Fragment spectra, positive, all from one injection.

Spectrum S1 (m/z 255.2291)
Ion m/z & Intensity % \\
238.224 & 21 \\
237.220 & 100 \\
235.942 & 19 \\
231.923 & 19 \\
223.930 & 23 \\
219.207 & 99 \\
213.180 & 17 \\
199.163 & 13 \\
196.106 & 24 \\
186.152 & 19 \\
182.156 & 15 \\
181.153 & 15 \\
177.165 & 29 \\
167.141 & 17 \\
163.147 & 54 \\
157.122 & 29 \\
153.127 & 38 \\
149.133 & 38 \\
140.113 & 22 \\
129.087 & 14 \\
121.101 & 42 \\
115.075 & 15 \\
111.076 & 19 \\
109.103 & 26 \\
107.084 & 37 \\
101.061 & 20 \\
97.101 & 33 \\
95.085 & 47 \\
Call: The ion is C16H31O2+. This scan alone may not settle the call. Retention time: 6.0 min.

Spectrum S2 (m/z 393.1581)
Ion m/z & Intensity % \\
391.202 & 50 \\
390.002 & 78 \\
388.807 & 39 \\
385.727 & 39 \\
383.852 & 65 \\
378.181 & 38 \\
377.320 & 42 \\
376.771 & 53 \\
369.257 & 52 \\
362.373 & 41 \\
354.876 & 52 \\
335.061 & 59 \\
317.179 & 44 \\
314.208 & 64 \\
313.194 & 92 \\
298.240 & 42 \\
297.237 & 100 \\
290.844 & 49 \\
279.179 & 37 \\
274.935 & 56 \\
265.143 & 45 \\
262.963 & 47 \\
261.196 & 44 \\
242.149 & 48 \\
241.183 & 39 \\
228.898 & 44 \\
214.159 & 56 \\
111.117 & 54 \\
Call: Mass differences fit HPO3 to 313.194. Fragments with one fitting formula: 111.117 C8H15+. No formula scored well. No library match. Retention time: 6.1 min.

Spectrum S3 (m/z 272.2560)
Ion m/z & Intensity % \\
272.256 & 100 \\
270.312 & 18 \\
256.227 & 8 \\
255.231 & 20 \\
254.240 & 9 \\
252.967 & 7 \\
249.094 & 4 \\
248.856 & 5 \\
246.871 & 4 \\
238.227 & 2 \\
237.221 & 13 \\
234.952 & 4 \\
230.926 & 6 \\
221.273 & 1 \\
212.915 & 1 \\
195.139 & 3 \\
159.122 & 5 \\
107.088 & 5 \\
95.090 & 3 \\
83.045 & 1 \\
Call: The ion is C16H34NO2+. This scan alone may not settle the call. Retention time: 6.1 min.

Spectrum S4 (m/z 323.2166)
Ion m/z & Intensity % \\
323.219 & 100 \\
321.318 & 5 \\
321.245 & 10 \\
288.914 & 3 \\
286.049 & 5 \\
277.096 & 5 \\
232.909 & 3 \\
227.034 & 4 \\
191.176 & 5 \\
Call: Tentative composition C17H32NaO4+. Another ion of the same compound would help confirm this. Retention time: 6.1 min.

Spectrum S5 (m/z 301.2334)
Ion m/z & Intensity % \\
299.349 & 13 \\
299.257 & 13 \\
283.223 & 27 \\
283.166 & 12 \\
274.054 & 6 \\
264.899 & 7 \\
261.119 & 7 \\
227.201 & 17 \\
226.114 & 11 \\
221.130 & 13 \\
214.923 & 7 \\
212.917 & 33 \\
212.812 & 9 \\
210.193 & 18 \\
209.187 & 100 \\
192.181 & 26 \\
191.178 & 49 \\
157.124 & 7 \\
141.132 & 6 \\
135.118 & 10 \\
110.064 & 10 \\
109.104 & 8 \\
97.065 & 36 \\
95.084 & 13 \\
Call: Mass differences fit H2O to 283.223. No formula scored well. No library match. Retention time: 6.1 min.

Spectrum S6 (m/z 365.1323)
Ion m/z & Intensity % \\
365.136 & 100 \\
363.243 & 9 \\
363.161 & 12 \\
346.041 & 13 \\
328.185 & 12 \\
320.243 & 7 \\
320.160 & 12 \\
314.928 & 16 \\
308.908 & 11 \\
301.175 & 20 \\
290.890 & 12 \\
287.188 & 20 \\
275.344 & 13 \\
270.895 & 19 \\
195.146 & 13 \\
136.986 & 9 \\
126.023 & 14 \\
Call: Tentative composition C20H22NaO5+. Another ion of the same compound would help confirm this. Some main peaks are unassigned, so the spectrum may be mixed. Retention time: 6.1 min.

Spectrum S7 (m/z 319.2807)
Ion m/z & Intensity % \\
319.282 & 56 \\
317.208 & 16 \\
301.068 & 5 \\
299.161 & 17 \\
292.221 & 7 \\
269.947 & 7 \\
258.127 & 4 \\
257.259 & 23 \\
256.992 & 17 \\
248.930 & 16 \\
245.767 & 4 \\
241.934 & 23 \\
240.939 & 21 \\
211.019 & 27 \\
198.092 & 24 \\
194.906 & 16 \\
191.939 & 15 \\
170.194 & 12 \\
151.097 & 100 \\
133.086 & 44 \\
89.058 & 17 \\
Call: The ion is C18H39O4+. This scan alone may not settle the call. Retention time: 6.1 min.

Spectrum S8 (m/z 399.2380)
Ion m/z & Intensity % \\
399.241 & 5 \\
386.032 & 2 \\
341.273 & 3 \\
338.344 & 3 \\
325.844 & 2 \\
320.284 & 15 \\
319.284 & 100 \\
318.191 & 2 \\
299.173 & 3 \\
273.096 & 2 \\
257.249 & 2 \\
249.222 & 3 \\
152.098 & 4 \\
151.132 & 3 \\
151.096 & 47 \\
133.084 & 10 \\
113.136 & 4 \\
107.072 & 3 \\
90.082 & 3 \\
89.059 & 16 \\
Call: Tentatively 2-[2-(2-dodecoxyethoxy)ethoxy]ethyl hydrogen sulfate, CCCCCCCCCCCCOCCOCCOCCOS(=O)(=O)O or a related isomer (C18H38O7S, [M+H]+). Class: Organic sulfuric acids and derivatives. Confidence 0.55. Retention time: 6.1 min.
Fragment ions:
m/z 89.059 C4H9O2+
m/z 133.084 C6H13O3+
m/z 151.096 C6H15O4+
m/z 319.284 C18H39O4+ (SO3 lost)
m/z 399.241 C18H39O7S+ (precursor)
Ranked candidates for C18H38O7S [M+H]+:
2-[2-(2-dodecoxyethoxy)ethoxy]ethyl hydrogen sulfate, CCCCCCCCCCCCOCCOCCOCCOS(=O)(=O)O: 0.55
none of these: 0.45

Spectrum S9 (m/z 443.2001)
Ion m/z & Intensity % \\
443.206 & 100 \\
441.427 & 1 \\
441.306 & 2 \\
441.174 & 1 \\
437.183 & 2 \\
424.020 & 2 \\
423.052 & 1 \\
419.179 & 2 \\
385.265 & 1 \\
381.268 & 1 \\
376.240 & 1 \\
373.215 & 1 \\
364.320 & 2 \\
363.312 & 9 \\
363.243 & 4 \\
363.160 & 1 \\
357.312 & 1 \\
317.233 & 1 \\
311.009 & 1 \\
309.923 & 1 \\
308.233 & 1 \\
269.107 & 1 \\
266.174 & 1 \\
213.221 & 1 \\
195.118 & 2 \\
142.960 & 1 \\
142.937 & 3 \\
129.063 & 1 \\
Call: Mass differences fit SO3 to 363.243. No formula scored well. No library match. Retention time: 6.1 min.

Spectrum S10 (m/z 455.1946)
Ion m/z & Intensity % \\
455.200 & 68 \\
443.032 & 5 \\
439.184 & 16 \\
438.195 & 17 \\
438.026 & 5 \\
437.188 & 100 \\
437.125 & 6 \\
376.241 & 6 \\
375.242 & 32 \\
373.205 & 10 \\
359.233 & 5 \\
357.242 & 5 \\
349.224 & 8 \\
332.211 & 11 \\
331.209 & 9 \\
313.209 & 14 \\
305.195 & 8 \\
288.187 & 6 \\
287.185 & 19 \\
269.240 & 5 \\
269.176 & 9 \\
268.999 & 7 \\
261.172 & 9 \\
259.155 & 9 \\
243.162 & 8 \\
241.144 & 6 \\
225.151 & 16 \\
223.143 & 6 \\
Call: Mass differences fit H2O to 437.188. Ranked ion formulas (unconfirmed): C19H37O8P2+ 0.79. The first would be C19H36O8P2 as [M+H]+. Assuming C19H37O8P2+: fragments: 437.188 C19H35O7P2+, 359.233 C19H36O4P+, 287.185 C15H27O5+, 269.176 C15H25O4+, 268.999 C7H11O7P2+, 261.172 C13H25O5+, 259.155 C13H23O5+, 241.144 C13H21O4+. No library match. Retention time: 6.1 min.

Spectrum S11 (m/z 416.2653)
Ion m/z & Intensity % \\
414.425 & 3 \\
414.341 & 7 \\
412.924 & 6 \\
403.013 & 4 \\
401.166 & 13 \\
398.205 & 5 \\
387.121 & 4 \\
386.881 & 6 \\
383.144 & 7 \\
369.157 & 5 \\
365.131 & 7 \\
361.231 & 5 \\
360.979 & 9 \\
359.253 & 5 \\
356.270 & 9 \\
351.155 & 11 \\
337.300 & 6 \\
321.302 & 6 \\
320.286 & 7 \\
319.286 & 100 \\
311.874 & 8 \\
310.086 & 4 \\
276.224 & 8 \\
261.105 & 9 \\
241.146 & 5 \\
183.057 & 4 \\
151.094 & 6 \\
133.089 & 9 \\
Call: Tentatively 2-[2-(2-dodecoxyethoxy)ethoxy]ethyl hydrogen sulfate, CCCCCCCCCCCCOCCOCCOCCOS(=O)(=O)O or a related isomer (C18H38O7S, [M+NH4]+). This scan alone may not settle the call. Confidence 0.66. Retention time: 6.1 min.
Fragment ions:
m/z 319.286 C18H39O4+ (H3NO3S lost)
Ranked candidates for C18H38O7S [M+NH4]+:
2-[2-(2-dodecoxyethoxy)ethoxy]ethyl hydrogen sulfate, CCCCCCCCCCCCOCCOCCOCCOS(=O)(=O)O: 0.66
none of these: 0.34

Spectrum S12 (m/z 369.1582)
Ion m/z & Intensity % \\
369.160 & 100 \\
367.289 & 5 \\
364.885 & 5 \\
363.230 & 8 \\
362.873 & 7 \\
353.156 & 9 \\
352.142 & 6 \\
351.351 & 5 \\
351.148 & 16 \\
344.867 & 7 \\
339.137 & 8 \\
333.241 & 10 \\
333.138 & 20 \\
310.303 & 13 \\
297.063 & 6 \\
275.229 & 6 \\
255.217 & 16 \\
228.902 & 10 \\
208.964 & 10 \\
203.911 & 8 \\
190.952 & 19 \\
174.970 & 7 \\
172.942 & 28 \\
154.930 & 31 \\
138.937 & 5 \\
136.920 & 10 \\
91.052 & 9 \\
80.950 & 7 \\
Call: Mass differences fit H2O to 351.148, 2 H2O to 333.138. No formula scored well. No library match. Retention time: 6.2 min.

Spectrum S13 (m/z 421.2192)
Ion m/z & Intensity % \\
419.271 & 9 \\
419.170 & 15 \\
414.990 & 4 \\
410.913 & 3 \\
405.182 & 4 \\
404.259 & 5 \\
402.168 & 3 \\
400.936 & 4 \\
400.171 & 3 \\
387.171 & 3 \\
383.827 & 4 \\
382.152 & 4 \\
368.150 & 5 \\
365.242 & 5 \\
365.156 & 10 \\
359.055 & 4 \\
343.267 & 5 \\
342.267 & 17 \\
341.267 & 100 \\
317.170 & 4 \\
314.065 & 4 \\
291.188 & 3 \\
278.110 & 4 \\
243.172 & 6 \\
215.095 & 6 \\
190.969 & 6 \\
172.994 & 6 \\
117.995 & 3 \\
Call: Tentative composition C18H38NaO7S+. This scan alone may not settle the call. Confidence 0.66. Retention time: 6.2 min.
Fragment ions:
m/z 341.267 C18H38NaO4+ (SO3 lost)
Ranked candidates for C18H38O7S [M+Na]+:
2-[2-(2-dodecoxyethoxy)ethoxy]ethyl hydrogen sulfate, CCCCCCCCCCCCOCCOCCOCCOS(=O)(=O)O: 0.35
none of these: 0.65

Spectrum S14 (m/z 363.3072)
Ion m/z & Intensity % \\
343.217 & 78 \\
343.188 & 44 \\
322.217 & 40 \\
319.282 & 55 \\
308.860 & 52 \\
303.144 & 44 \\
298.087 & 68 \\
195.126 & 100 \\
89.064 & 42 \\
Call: Tentative composition C20H43O5+. This scan alone may not settle the call. Some main peaks are unassigned, so the spectrum may be mixed. Retention time: 6.2 min.

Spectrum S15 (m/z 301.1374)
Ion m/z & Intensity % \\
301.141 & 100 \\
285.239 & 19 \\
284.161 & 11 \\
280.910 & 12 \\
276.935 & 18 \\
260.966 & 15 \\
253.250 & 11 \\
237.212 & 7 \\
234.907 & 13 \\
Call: The ion is C16H22NaO4+. Another ion of the same compound would help confirm this. Retention time: 6.3 min.

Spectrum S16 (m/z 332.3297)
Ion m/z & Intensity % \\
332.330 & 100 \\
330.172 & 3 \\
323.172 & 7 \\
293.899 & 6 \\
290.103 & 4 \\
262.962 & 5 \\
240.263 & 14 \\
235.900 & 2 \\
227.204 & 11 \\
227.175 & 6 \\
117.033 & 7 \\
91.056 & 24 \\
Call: Tentatively Benzyl-dimethyl-tetradecylammonium, CCCCCCCCCCCCCC[N+](C)(C)Cc1ccccc1 or a related isomer (C23H42N, [M]+). Retention time: 6.3 min.

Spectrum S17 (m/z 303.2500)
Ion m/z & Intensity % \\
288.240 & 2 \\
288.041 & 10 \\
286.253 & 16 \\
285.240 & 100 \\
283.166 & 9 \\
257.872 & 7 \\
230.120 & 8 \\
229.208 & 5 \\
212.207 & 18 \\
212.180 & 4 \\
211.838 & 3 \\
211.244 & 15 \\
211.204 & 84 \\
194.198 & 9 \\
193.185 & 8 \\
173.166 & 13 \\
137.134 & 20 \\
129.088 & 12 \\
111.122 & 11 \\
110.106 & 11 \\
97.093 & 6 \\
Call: Tentatively the lipid MG 14:0 (C17H34O4, [M+H]+). This scan alone may not settle the call. Confidence 0.53. Retention time: 6.4 min.
Fragment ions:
m/z 137.134 C10H17+
m/z 211.204 C14H27O+ (C3H8O3 lost)
m/z 211.244 C15H31+ (C2H4O4 lost)
m/z 285.240 C17H33O3+ (H2O lost)

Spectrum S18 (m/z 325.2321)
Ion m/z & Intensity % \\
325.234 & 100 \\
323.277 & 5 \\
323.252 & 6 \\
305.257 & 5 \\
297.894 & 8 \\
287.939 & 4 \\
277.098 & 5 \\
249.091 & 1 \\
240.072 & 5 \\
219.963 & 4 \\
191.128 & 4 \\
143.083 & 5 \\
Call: The ion is C17H34NaO4+. Another ion of the same compound would help confirm this. Retention time: 6.4 min.

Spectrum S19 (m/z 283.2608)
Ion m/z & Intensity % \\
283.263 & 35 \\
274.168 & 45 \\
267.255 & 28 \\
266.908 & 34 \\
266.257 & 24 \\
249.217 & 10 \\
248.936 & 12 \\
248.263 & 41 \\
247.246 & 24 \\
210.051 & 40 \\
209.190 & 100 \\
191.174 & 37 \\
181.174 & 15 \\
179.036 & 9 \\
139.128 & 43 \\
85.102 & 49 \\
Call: Tentative composition C18H35O2+. This scan alone may not settle the call. Some main peaks are unassigned, so the spectrum may be mixed. Retention time: 6.5 min.

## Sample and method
Sample origin: Homo sapiens
Acquired on: maXis
Study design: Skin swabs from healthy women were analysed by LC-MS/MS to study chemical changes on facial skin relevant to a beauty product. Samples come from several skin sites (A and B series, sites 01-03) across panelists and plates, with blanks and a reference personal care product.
Material: facial skin swab
Clinical group: healthy
Extract: ethanol-water 1:1
Method: C18 reverse phase, ESI positive, maXis
Title: Shiseido skin samples
